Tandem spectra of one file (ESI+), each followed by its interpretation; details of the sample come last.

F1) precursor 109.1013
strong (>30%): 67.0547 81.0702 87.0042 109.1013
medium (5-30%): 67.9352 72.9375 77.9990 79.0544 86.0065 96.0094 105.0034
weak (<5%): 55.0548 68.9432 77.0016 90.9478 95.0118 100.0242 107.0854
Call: Ion formula C8H13+; adduct and structure open. Elutes at 2.6 min.

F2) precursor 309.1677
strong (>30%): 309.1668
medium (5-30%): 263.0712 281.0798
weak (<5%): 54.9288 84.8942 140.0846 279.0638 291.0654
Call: Ion formula C15H26NaO5+; adduct and structure open. Another ion of the same compound would help confirm this. Elutes at 2.6 min.

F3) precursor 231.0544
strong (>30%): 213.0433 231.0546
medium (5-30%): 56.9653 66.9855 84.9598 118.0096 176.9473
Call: Reads as metal adduct ion. A better scan would help confirm this. Elutes at 2.7 min.

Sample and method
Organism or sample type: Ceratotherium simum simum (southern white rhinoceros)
Mass spectrometer: Q Exactive
Sample metadata: sex: male; extract: methanol-water (1:1); material: feces; method: C18 reverse phase, positive ESI, Q Exactive; health: healthy
Title: SD Zoo - Rhino fecal samples 2019
Accession: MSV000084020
